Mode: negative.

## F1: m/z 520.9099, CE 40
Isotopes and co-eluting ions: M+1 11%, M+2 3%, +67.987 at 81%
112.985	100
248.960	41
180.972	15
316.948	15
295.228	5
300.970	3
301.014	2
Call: Likely inorganic or metal-containing ion. (p = 0.80). tR 510 s.

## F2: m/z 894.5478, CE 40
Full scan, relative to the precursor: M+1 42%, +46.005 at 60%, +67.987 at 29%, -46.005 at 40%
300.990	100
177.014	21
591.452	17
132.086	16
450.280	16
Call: Tentative composition C46H82NNaO12P-. Another ion of the same compound would help confirm this. (p = 0.52). tR 509 s.
Peak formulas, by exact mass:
  450.280 = C23H41NNaO6-
  591.452 = C36H64O4P-

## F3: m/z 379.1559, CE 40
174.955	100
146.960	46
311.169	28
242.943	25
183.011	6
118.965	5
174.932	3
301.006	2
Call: Tentative composition C18H28NaO5S-. Another ion of the same compound would help confirm this. Some main peaks are unassigned, so the spectrum may be mixed. The spectrum may be mixed. tR 510 s.

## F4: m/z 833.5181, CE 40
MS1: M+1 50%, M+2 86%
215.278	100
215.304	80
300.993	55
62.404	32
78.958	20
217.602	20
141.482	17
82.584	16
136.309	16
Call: Tentative composition C43H78O13P-. A better scan would help confirm this. Some main peaks are unassigned, so the spectrum may be mixed. tR 511 s.

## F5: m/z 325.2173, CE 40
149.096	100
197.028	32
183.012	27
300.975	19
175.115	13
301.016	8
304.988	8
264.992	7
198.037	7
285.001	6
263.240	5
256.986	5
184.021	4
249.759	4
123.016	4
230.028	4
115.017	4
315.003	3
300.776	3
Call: Ion C22H29O2-, likely [M-H]- of C22H30O2; structure open. (p = 0.75) The spectrum may be mixed. tR 509 s.
Peak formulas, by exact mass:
  149.096 = C10H13O-

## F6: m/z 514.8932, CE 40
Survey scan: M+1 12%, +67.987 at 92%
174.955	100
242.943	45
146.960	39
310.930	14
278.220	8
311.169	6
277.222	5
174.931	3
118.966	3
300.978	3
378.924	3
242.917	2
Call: Likely inorganic or metal-containing ion. (p = 0.80). tR 509 s.

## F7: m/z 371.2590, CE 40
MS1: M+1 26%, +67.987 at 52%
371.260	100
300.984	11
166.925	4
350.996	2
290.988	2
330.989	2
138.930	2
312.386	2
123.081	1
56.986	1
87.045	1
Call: Not annotated. tR 511 s.

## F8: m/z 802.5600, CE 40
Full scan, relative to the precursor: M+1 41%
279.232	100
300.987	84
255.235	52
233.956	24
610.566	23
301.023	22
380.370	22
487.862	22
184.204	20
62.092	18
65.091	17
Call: Lipid PC 34:2 (C42H80NO8P, [M+HCOO]-); chains and positions are not fixed. tR 511 s.

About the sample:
Organism: Triticum aestivum
MS platform: Thermo Q Exactive HF-X Orbitrap
This injection: material: grain; extract: 80% methanol; strain: Zhoumai 22; method: negative polarity, C18; sample source: wheat grains; cultivar: ZM22
Title: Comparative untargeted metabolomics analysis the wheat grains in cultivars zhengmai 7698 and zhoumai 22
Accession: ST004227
